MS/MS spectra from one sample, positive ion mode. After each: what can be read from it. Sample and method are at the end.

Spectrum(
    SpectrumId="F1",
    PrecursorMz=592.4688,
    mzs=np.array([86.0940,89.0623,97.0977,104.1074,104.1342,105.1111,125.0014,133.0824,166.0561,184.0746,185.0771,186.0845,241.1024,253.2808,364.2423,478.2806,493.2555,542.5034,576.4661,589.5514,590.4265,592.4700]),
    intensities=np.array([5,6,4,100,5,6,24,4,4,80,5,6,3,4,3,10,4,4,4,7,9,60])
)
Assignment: A weak lead: LPC O-24:1, C32H66NO6P, [M+H]+. This scan alone may not settle the call. Confidence 0.69. Observed at 9.5 min.
Fragment ions: 592.4700: C32H67NO6P+ precursor; 104.1074: C5H14NO+

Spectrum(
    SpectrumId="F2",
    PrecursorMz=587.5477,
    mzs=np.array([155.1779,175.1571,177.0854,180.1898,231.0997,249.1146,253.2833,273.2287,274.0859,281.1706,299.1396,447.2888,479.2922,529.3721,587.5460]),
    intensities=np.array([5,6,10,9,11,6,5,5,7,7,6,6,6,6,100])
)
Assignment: Composition C36H72N2NaO2+; not identified further. Another ion of the same compound would help confirm this. Observed at 9.5 min.

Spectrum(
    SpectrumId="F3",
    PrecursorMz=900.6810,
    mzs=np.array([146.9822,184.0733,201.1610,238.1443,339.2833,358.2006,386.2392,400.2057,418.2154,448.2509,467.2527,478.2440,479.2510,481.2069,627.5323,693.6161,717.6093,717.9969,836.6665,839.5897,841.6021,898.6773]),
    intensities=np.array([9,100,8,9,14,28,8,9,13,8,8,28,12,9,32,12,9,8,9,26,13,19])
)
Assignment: A weak lead: PC O-46:8, C54H94NO7P, [M+H]+. Confidence 0.58. Observed at 9.6 min.
Fragment ions: 836.6665: C53H91NO4P+; 627.5323: C41H71O4+; 358.2006: C21H28NO4+; 238.1443: C13H20NO3+

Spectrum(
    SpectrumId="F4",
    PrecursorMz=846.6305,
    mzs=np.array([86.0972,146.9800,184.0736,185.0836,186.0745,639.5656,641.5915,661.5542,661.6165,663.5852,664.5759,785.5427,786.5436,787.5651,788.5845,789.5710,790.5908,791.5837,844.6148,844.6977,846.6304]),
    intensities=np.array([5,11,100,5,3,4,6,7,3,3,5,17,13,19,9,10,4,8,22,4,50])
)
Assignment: Ion formula probably C48H90NNaO7P+. Another ion of the same compound would help confirm this. Confidence 0.54. Observed at 9.6 min.
Fragment ions: 846.6304: C48H90NNaO7P+ precursor; 86.0972: C5H12N+

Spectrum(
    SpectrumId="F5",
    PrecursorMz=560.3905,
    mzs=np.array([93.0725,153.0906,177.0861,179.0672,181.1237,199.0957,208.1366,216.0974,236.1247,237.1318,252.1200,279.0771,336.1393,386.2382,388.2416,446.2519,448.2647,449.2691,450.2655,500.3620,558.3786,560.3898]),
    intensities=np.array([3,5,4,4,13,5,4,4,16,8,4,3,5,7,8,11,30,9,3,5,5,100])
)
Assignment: Composition C31H55NNaO6+; not identified further. Likely class: Fatty Acyls. This scan alone may not settle the call. Confidence 0.92. Observed at 9.6 min.
Fragment ions: 560.3898: C31H55NNaO6+ precursor; 448.2647: C23H39NNaO6+; 446.2519: C23H37NNaO6+; 252.1200: C11H19NNaO4+; 237.1318: C10H21O6+; 236.1247: C11H19NNaO3+; 199.0957: C10H15O4+; 179.0672: C8H12NaO3+; 153.0906: C9H13O2+

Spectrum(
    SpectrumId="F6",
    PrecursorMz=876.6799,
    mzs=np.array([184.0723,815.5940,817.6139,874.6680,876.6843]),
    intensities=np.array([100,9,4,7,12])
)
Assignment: Likely the lipid PC O-44:6 (C52H94NO7P, [M+H]+). This scan alone may not settle the call. Confidence 0.83. Observed at 9.6 min.

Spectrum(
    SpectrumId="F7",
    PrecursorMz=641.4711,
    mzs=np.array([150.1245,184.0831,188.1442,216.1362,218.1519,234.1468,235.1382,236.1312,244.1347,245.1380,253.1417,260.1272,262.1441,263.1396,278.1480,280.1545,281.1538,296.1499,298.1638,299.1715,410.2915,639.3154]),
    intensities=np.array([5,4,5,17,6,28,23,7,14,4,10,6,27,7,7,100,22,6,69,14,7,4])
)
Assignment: Ion formula probably C35H65N2O8+. Confidence 0.67. Observed at 9.7 min.
Fragment ions: 299.1715: C15H25NO5+•; 298.1638: C15H24NO5+; 296.1499: C15H22NO5+; 281.1538: C19H21O2+; 280.1545: C15H22NO4+; 263.1396: C14H19N2O3+; 262.1441: C15H20NO3+; 260.1272: C15H18NO3+

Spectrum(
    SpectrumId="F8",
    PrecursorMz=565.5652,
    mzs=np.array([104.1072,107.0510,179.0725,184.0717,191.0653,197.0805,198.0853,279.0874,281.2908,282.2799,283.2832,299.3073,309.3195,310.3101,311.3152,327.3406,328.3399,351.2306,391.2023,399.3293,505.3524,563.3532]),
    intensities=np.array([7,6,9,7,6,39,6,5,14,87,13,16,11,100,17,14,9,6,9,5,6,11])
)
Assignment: Composition C36H73N2O2+; not identified further. This scan alone may not settle the call. Observed at 9.7 min.

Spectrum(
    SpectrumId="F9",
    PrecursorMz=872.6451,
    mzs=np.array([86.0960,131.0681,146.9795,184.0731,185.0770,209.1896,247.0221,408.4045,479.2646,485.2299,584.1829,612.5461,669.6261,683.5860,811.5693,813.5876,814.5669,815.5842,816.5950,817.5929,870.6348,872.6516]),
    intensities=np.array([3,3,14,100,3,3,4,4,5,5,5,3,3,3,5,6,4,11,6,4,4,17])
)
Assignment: Ion formula probably C50H92NNaO7P+. Another ion of the same compound would help confirm this. Confidence 0.54. Observed at 9.7 min.

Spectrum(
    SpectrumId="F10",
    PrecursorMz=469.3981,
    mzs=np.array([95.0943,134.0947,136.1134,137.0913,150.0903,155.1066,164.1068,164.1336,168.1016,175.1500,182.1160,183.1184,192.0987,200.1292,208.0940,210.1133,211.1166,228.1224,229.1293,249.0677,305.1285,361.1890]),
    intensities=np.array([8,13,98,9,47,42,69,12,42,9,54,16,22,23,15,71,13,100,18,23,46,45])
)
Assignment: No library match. Formula: undetermined. Small ions: 164.1068 C10H14NO+, 155.1066 C9H15O2+. Observed at 9.8 min.

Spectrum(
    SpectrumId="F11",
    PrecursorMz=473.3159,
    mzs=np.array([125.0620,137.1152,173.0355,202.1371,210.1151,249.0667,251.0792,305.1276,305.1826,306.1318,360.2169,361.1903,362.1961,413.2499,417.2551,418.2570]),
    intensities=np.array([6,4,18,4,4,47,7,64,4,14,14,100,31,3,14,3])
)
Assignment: Ion C29H46O3P+, likely [M+H]+ of C29H45O3P; structure open. Observed at 9.8 min.

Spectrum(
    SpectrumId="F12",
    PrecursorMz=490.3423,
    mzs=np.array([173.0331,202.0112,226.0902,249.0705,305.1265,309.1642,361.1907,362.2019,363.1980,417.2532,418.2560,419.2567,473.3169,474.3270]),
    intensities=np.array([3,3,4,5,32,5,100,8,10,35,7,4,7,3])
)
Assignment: Ion formula probably C29H49NO3P+. Likely class: Benzene and substituted derivatives. Confidence 0.78. Observed at 9.8 min.
Fragment ions: 473.3169: C29H46O3P+; 417.2532: C25H38O3P+; 361.1907: C21H30O3P+
Possible structures for C29H45O3P [M+NH4]+ (probability): bis(2,4-ditert-butylphenyl) methyl phosphite, COP(Oc1ccc(C(C)(C)C)cc1C(C)(C)C)Oc1ccc(C(C)(C)C)cc1C(C)(C)C: 0.30; CC(C)(C)c1ccc(OP(C)(=O)Oc2ccc(C(C)(C)C)cc2C(C)(C)C)c(C(C)(C)C)c1: 0.11; something else: 0.59

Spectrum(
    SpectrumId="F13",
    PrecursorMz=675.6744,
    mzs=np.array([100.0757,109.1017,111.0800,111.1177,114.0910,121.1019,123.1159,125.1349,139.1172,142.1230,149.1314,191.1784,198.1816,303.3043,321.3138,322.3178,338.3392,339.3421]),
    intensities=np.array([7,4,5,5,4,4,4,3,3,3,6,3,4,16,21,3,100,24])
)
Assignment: Ion formula probably C44H87N2O2+. Another ion of the same compound would help confirm this. Observed at 9.8 min.

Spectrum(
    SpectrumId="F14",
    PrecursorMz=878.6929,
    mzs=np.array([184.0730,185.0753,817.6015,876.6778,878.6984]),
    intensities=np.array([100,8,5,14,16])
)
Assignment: A weak lead: PC O-44:6, C52H94NO7P, [M+H]+. What was isolated is the M+2 isotope of that ion. Confidence 0.52. Observed at 9.8 min.

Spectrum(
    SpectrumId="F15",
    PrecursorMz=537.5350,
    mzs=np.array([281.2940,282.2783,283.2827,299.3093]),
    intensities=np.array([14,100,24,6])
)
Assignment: Tentatively N-[2-(hexadecanoylamino)ethyl]hexadecanamide, CCCCCCCCCCCCCCCC(=O)NCCNC(=O)CCCCCCCCCCCCCCC or a related isomer (C34H68N2O2, [M+H]+). Likely class: Fatty Acyls. Confidence 0.68. Observed at 10.1 min.
Fragment ions: 282.2783: C18H36NO+; 281.2940: C18H37N2+
Possible structures for C34H68N2O2 [M+H]+ (probability): N-[2-(hexadecanoylamino)ethyl]hexadecanamide, CCCCCCCCCCCCCCCC(=O)NCCNC(=O)CCCCCCCCCCCCCCC: 0.68; something else: 0.32

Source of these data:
Species: Homo sapiens
Instrument: maXis
Material: sputum
Extract: ethyl acetate and methanol
Method: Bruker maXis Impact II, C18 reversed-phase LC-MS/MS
Clinical group: cystic fibrosis
Project: Longitudinal CF Sputum Samples
Accession: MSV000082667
